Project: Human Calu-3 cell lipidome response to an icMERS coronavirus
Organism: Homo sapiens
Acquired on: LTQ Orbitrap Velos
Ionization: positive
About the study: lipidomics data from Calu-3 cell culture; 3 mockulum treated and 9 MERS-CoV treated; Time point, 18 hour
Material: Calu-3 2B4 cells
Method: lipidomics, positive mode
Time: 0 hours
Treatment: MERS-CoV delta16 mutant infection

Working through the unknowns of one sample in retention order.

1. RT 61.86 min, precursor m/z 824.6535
- x=781.645, relInt=8, annotation=C47H90O6P+ (loss of HNCO)
- x=765.620, relInt=53
- x=764.668, relInt=11
- x=683.662, relInt=25
- x=644.714, relInt=2
- x=641.601, relInt=6
- x=184.777, relInt=2
- x=183.978, relInt=100
Interpretation: Ion formula probably C48H91NO7P+. This scan alone may not settle the call. Confidence 0.70.

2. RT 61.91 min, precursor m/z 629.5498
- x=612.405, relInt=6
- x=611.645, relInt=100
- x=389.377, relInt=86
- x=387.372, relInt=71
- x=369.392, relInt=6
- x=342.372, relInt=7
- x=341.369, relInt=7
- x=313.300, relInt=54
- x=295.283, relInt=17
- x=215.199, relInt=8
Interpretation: Ion formula probably C41H73O4+. This scan alone may not settle the call. Much of the strong signal is not assigned to this ion.

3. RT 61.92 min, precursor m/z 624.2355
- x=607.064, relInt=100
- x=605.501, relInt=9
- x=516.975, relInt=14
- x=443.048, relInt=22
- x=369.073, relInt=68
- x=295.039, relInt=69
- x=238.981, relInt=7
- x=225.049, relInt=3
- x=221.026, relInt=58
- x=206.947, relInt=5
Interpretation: Reads as siloxane background ion. This scan alone may not settle the call. Confidence 0.93.

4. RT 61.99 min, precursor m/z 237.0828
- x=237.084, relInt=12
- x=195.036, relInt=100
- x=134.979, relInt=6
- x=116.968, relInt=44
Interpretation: Probably not a sample metabolite as such: calcium adduct ion, CaC8H21O3S+. Confidence 0.93.

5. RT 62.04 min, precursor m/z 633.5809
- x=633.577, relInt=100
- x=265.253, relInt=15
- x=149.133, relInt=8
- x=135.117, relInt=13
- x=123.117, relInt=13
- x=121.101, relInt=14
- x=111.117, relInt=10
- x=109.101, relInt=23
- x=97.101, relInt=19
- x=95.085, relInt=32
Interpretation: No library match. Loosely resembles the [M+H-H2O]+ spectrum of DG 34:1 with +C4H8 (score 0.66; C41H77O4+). Tentative formulas, best first: C41H77O4+ 0.88. If C41H77O4+: peaks explained: 265.253 C18H33O+, 149.133 C11H17+, 135.117 C10H15+, 123.117 C9H15+, 121.101 C9H13+, 111.117 C8H15+, 109.101 C8H13+, 97.101 C7H13+, 95.085 C7H11+.

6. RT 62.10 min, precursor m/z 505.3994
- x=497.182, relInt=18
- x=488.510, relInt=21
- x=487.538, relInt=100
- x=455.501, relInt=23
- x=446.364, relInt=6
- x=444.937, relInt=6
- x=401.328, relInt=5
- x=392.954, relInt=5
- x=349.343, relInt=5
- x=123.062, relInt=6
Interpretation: Ion formula probably C30H53N2O4+. This scan alone may not settle the call.

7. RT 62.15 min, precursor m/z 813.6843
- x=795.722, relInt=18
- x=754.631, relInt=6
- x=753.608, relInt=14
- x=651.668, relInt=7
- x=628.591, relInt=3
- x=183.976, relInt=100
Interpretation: Ion formula probably C47H94N2O6P+.

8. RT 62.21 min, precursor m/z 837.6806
- x=837.682, relInt=6, annotation=C47H95N2NaO6P+ (precursor)
- x=778.608, relInt=59, annotation=C44H86NNaO6P+ (loss of C3H9N)
- x=654.616, relInt=100
- x=653.600, relInt=3
- x=632.635, relInt=6, annotation=C42H82NO2+
- x=184.074, relInt=5
- x=146.982, relInt=22, annotation=C2H5NaO4P+
Interpretation: Probably SM 42:1;O2, C47H95N2O6P, as [M+Na]+. Confidence 0.87.
